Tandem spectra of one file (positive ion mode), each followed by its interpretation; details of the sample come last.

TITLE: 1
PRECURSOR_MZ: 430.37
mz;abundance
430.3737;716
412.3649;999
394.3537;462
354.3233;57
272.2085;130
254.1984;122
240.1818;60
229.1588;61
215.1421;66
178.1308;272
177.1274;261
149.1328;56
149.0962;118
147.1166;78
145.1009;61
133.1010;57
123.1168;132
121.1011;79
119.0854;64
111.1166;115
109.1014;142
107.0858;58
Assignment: By mass alone: 149.0962 C10H13O+, 147.1166 C11H15+, 123.1168 C9H15+, 111.1166 C8H15+, 109.1014 C8H13+. tR 459 s.

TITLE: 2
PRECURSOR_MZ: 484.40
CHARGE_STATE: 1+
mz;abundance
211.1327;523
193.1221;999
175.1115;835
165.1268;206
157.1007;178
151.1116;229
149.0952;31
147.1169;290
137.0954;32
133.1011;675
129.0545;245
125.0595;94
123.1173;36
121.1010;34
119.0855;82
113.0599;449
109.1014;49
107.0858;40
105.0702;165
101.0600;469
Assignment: By mass alone: 147.1169 C11H15+, 133.1011 C10H13+, 129.0545 C6H9O3+, 113.0599 C6H9O2+, 101.0600 C5H9O2+. tR 460 s.

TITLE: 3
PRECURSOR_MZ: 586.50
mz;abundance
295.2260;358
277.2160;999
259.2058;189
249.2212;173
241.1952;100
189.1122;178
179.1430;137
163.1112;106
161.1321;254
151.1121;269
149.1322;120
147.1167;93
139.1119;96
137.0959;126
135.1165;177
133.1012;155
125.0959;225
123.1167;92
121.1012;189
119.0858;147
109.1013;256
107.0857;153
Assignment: By mass alone: 161.1321 C12H17+, 151.1121 C10H15O+, 135.1165 C10H15+, 125.0959 C8H13O+, 109.1013 C8H13+. tR 460 s.

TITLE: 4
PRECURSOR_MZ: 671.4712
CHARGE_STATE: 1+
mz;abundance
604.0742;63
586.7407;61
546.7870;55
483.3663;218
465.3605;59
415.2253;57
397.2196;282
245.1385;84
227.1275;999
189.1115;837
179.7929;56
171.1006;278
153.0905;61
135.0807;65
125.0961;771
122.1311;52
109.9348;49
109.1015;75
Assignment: By mass alone: 135.0807 C9H11O+, 125.0961 C8H13O+, 109.1015 C8H13+. tR 454 s.

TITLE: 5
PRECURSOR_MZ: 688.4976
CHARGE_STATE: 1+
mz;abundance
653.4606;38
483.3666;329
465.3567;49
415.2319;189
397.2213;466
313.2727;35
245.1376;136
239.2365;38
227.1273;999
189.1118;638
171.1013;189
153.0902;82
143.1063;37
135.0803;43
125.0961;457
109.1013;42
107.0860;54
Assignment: By mass alone: 171.1013 C9H15O3+, 125.0961 C8H13O+, 107.0860 C8H11+. tR 454 s.

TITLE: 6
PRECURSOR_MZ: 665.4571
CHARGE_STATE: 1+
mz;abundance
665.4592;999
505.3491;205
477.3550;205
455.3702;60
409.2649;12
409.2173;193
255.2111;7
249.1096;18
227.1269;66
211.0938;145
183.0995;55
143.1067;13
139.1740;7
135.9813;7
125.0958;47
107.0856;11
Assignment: By mass alone: 143.1067 C8H15O2+, 125.0958 C8H13O+, 107.0856 C8H11+. tR 457 s.

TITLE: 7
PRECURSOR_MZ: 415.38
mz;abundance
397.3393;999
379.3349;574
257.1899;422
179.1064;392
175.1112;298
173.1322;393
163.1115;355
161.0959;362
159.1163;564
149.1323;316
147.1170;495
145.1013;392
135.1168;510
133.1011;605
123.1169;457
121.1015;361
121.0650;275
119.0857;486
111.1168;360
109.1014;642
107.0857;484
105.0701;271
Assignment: By mass alone: 159.1163 C12H15+, 147.1170 C11H15+, 135.1168 C10H15+, 133.1011 C10H13+, 109.1014 C8H13+. tR 460 s.

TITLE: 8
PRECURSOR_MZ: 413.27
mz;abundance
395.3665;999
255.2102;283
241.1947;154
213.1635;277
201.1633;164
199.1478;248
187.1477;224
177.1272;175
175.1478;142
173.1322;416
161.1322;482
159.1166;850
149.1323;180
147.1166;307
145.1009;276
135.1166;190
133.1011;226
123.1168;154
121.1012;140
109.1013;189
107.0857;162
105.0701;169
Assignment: By mass alone: 173.1322 C13H17+, 161.1322 C12H17+, 159.1166 C12H15+, 147.1166 C11H15+, 145.1009 C11H13+. tR 458 s.

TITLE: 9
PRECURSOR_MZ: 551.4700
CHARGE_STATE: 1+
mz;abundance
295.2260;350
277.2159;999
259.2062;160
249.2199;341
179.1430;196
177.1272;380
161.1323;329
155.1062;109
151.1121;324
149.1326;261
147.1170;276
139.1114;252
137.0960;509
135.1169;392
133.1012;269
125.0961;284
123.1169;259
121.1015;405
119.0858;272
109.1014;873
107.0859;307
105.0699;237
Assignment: By mass alone: 161.1323 C12H17+, 151.1121 C10H15O+, 137.0960 C9H13O+, 135.1169 C10H15+, 109.1014 C8H13+. tR 460 s.

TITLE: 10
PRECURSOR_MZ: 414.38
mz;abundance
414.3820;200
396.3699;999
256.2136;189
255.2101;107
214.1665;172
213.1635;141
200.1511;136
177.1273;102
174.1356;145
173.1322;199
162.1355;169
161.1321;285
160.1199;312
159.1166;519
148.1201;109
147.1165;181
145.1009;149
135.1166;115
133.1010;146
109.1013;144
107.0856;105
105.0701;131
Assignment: Composition C29H49O+; not identified further. Likely class: Steroids and steroid derivatives. What was isolated is the M+1 isotope of that ion. tR 455 s.

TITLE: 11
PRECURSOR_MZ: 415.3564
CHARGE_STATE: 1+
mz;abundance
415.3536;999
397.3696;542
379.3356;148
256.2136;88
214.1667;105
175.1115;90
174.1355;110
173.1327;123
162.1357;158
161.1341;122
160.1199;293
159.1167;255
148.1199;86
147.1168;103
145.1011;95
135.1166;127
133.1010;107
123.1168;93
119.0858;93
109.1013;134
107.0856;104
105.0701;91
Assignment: By mass alone: 173.1327 C13H17+, 159.1167 C12H15+, 135.1166 C10H15+, 133.1010 C10H13+, 109.1013 C8H13+. tR 456 s.

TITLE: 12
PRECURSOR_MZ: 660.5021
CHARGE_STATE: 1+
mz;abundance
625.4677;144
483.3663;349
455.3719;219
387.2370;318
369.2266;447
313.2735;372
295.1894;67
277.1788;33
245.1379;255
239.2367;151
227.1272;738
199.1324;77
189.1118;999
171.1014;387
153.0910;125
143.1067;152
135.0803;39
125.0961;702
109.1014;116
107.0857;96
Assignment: By mass alone: 171.1014 C9H15O3+, 143.1067 C8H15O2+, 125.0961 C8H13O+, 109.1014 C8H13+, 107.0857 C8H11+. tR 456 s.

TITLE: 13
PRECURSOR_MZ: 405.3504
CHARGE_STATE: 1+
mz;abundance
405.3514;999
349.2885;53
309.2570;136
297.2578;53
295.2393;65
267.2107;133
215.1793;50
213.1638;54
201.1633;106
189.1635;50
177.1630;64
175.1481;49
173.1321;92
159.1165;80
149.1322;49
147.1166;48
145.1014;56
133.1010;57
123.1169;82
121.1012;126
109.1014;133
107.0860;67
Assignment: By mass alone: 173.1321 C13H17+, 159.1165 C12H15+, 123.1169 C9H15+, 109.1014 C8H13+, 107.0860 C8H11+. tR 456 s.

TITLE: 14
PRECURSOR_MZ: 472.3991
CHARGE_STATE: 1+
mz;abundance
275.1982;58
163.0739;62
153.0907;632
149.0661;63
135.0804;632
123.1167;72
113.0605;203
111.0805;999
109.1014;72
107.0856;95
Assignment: By mass alone: 135.0804 C9H11O+, 123.1167 C9H15+, 111.0805 C7H11O+, 109.1014 C8H13+, 107.0856 C8H11+. tR 453 s.

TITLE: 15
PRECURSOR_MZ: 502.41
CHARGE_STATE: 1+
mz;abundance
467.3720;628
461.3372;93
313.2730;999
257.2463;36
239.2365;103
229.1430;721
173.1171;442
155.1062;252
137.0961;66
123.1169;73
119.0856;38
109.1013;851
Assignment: By mass alone: 173.1171 C9H17O3+, 137.0961 C9H13O+, 123.1169 C9H15+, 109.1013 C8H13+. tR 454 s.

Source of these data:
Organisms in the study include: Homo sapiens, Felis catus
Instrument: qExactive
Preparation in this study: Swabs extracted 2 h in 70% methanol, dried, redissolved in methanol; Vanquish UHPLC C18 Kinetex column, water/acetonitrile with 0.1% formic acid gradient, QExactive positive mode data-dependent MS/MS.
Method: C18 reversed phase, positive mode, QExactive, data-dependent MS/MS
Extract: 70% methanol swab extract
Title: Fermentation Festival Samples GNPS
